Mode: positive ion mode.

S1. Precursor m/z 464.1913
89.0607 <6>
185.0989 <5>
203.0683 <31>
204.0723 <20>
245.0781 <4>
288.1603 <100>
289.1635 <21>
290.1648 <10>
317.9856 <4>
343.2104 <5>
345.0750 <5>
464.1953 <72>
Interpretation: Losses from the precursor: C6H8O6 to 288.1603. Small ions: 89.0607 C4H9O2+. No confident formula. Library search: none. RT = 182 s

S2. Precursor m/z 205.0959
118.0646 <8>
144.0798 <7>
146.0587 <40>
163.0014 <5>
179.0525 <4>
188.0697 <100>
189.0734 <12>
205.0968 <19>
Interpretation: Likely Tryptophan, NC(Cc1c[nH]c2ccccc12)C(=O)O (C11H12N2O2, [M+H]+). Likely class: Indoles and derivatives. RT = 76 s.
Annotated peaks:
205.0968 = C11H13N2O2+ (precursor)
188.0697 = C11H10NO2+ (NH3 lost)
146.0587 = C9H8NO+ (C2H5NO lost)
144.0798 = C10H10N+ (CH3NO2 lost)
118.0646 = C8H8N+ (piece *c1c[nH]c2ccccc12)
Candidates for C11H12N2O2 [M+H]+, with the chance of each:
Tryptophan, NC(Cc1c[nH]c2ccccc12)C(=O)O, p=0.83
none of these, p=0.17

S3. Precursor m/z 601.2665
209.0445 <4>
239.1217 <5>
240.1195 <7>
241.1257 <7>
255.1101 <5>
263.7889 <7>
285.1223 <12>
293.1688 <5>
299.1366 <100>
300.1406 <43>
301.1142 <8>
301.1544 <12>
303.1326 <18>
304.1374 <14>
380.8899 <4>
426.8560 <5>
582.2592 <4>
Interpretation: C33H37N4O7+; most likely C33H36N4O7 as [M+H]+. No structure assigned. RT = 217 s.
Annotated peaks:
304.1374 = C13H22NO7+
303.1326 = C16H19N2O4+
293.1688 = C12H25N2O6+
285.1223 = C16H17N2O3+
239.1217 = C8H19N2O6+

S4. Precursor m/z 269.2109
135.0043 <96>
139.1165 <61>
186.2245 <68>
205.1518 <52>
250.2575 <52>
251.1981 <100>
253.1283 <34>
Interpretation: The ion is C16H29O3+. This scan alone may not settle the call. Much of the strong signal is not assigned to this ion. RT = 256 s

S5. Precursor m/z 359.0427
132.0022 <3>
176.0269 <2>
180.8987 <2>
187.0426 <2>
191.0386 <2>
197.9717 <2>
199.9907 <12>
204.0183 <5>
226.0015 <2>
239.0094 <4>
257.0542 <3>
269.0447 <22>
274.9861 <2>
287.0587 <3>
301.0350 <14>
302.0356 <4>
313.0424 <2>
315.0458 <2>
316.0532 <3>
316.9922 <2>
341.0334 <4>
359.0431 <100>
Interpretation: Tentative composition C17H12ClN2O5+. RT = 17 s.
Annotated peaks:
359.0431 = C17H12ClN2O5+ (precursor)
341.0334 = C17H10ClN2O4+ (H2O lost)
301.0350 = C15H10ClN2O3+ (C2H2O2 lost)
287.0587 = C15H12ClN2O2+ (C2O3 lost)
257.0542 = C13H9N2O4+ (C4H3ClO lost)
204.0183 = C11H7ClNO+ (C6H5NO4 lost)
176.0269 = C10H7ClN+ (C7H5NO5 lost)
Candidates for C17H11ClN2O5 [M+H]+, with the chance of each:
O=C(O)c1ccc2ncc(C(=O)O)c(Nc3cc(Cl)ccc3O)c2c1, p=0.22
O=C(O)c1ncn(-c2ccc(Oc3ccc(Cl)cc3)cc2)c1C(=O)O, p=0.05
none of these, p=0.73

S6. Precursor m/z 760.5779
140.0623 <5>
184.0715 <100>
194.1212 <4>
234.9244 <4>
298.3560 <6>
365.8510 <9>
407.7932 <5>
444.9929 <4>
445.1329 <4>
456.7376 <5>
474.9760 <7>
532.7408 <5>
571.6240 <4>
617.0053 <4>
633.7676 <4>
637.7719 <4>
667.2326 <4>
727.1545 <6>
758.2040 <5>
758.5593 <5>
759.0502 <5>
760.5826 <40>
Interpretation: Tentatively the lipid PC 34:1 (C42H82NO8P, [M+H]+). RT = 272 s.
Annotated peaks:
760.5826 = C42H83NO8P+ (precursor)
184.0715 = C5H15NO4P+

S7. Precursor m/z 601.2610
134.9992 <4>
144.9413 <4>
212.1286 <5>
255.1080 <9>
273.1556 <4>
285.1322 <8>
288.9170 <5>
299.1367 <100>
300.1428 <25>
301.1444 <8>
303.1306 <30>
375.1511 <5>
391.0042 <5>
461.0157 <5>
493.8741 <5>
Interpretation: Tentative composition C33H37N4O7+. This scan alone may not settle the call. RT = 216 s.
Annotated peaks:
255.1080 = C10H15N4O4+
212.1286 = C11H18NO3+

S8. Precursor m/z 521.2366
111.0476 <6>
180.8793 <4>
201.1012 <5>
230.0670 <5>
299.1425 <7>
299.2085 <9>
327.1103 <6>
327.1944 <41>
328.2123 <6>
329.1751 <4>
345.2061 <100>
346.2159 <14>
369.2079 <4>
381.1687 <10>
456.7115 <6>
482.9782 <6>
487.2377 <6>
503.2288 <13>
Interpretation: Tentative composition C27H37O10+. This scan alone may not settle the call. RT = 241 s.
Annotated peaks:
503.2288 = C27H35O9+ (H2O lost)
345.2061 = C21H29O4+ (C6H8O6 lost)
329.1751 = C20H25O4+ (C7H12O6 lost)
327.1944 = C21H27O3+ (C6H10O7 lost)
Candidates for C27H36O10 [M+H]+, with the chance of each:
CCCCCc1cc(O)c2c(c1)OC(C)(C)C1CCC(C(=O)OC3OC(C(=O)O)C(O)C(O)C3O)=CC21, p=0.14
none of these, p=0.86

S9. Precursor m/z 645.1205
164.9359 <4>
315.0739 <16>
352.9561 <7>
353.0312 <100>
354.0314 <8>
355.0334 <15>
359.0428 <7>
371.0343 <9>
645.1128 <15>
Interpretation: Ranked ion formulas (unconfirmed): C20H31N4O16P2+ (score 0.25, explains 93%). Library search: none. RT = 20 s

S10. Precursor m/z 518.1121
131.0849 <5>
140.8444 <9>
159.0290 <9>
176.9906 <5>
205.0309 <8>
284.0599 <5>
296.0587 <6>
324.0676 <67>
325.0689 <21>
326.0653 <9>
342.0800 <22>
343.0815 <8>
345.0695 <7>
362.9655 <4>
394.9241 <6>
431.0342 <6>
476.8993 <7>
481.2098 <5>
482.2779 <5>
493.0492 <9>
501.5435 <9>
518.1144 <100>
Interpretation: C24H22ClFN3O7+; most likely C24H21ClFN3O7 as [M+H]+. No structure assigned. Likely class: Benzodiazepines. RT = 170 s.
Annotated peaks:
518.1144 = C24H22ClFN3O7+ (precursor)
342.0800 = C18H14ClFN3O+ (C6H8O6 lost)
Candidates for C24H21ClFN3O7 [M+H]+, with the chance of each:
1-hydroxymidazolam beta-glucuronide, O=C(O)C1OC(OCc2ncc3n2-c2ccc(Cl)cc2C(c2ccccc2F)=NC3)C(O)C(O)C1O, p=0.39
4-hydroxymidazolam beta-glucuronide, Cc1ncc2n1-c1ccc(Cl)cc1C(c1ccccc1F)=NC2OC1OC(C(=O)O)C(O)C(O)C1O, p=0.14
O=C(O)C1OC(OCc2cnc3n2-c2ccc(Cl)cc2C(c2ccccc2F)=NC3)C(O)C(O)C1O, p=0.12
none of these, p=0.35

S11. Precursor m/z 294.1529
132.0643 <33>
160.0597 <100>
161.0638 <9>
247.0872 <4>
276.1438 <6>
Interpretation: C12H24NO7+; most likely C12H23NO7 as [M+H]+. No structure assigned. RT = 25 s.
Annotated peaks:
276.1438 = C12H22NO6+ (H2O lost)
160.0597 = C6H10NO4+ (C6H14O3 lost)
132.0643 = C5H10NO3+ (C7H14O4 lost)

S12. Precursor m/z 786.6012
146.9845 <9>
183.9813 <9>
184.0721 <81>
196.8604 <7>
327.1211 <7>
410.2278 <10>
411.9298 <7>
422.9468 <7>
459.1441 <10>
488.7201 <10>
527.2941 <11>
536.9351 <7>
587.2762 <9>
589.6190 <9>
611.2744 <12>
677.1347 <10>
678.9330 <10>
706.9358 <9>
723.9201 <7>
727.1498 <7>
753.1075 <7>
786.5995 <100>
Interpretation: Tentative composition C44H85NO8P+. RT = 256 s.
Annotated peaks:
786.5995 = C44H85NO8P+ (precursor)
184.0721 = C5H15NO4P+
146.9845 = C4H4O4P+

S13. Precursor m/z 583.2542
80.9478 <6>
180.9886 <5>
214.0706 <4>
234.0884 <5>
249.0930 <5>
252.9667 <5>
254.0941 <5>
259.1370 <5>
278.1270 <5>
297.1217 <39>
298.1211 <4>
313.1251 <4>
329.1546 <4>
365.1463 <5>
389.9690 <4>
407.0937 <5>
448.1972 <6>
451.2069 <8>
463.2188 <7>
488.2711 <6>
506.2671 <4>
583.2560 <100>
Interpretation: Tentative composition C33H35N4O6+. RT = 224 s.
Annotated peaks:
583.2560 = C33H35N4O6+ (precursor)
463.2188 = C27H31N2O5+ (C6H4N2O lost)
329.1546 = C23H21O2+
298.1211 = C21H16NO+
297.1217 = C17H17N2O3+
278.1270 = C17H16N3O+
259.1370 = C10H19N4O4+
254.0941 = C19H12N+
214.0706 = C9H12NO5+

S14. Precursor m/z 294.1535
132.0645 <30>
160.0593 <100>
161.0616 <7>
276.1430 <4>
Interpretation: C12H24NO7+; most likely C12H23NO7 as [M+H]+. No structure assigned. Likely class: Carboxylic acids and derivatives. RT = 27 s.
Annotated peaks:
276.1430 = C12H22NO6+ (H2O lost)
160.0593 = C6H10NO4+ (C6H14O3 lost)
132.0645 = C5H10NO3+ (C7H14O4 lost)

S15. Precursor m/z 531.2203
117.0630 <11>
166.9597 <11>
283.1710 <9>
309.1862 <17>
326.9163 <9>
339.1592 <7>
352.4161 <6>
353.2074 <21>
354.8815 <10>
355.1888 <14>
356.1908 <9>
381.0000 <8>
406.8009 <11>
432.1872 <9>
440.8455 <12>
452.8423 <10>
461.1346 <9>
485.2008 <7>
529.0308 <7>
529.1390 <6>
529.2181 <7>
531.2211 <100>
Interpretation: Tentative composition C26H36NaO10+. RT = 228 s

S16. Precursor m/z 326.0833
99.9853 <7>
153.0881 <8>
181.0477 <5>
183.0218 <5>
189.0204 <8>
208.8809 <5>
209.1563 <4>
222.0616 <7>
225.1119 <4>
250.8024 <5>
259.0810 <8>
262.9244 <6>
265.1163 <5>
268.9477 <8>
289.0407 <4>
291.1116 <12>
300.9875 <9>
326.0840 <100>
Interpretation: Tentative composition C18H14ClFN3+. RT = 184 s

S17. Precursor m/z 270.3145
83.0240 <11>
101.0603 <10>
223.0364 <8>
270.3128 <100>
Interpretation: Tentative composition C18H40N+. RT = 246 s

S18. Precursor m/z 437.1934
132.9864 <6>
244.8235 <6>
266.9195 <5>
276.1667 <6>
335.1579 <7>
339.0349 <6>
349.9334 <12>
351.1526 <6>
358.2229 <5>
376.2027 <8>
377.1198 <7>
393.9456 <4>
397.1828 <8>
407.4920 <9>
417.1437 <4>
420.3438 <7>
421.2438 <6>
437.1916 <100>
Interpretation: The ion is C24H30NaO6+. This ion alone may not settle the call. RT = 241 s

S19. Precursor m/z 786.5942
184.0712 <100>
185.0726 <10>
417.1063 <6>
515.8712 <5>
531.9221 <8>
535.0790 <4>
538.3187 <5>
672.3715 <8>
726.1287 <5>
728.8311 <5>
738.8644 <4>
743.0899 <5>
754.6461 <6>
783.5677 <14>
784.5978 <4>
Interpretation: The ion is C44H85NO8P+. Likely class: Glycerophospholipids. This scan alone may not settle the call. RT = 259 s.
Annotated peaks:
184.0712 = C5H15NO4P+

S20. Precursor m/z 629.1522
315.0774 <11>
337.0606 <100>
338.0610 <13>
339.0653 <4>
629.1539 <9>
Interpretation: Ranked ion formulas (unconfirmed): C30H29O15+ (score 0.28, explains 96%). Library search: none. RT = 18 s

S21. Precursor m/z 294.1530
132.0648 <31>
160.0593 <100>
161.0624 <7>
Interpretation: C12H24NO7+; most likely C12H23NO7 as [M+H]+. No structure assigned. RT = 25 s.
Annotated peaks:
160.0593 = C6H10NO4+ (C6H14O3 lost)
132.0648 = C5H10NO3+ (C7H14O4 lost)

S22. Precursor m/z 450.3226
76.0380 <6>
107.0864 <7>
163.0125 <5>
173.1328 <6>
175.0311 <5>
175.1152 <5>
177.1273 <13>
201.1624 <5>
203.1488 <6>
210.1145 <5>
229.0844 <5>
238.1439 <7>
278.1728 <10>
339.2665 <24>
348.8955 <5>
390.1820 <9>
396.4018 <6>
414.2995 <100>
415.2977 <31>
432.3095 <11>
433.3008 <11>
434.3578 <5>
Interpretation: C26H44NO5+; most likely C26H43NO5 as [M+H]+. No structure assigned. RT = 223 s.
Annotated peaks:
432.3095 = C26H42NO4+ (H2O lost)
414.2995 = C26H40NO3+ (2 H2O lost)
339.2665 = C24H35O+ (C2H9NO4 lost)
278.1728 = C16H24NO3+ (C10H20O2 lost)
238.1439 = C13H20NO3+
229.0844 = C14H13O3+
201.1624 = C15H21+
177.1273 = C12H17O+
173.1328 = C13H17+
107.0864 = C8H11+
76.0380 = C2H6NO2+
Candidates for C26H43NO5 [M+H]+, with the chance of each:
glycodeoxycholic acid, CC(CCC(=O)NCC(=O)O)C1CCC2C3CCC4CC(O)CCC4(C)C3CC(O)C12C, p=0.30
Glycohyodeoxycholic acid, CC(CCC(=O)NCC(=O)O)C1CCC2C3CC(O)C4CC(O)CCC4(C)C3CCC12C, p=0.04
none of these, p=0.66

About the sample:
Sample origin: Homo sapiens
Instrument: maXis
Study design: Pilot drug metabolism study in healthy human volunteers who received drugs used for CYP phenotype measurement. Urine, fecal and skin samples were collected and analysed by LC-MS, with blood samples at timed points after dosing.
Title: DrugMetabolism
Tags: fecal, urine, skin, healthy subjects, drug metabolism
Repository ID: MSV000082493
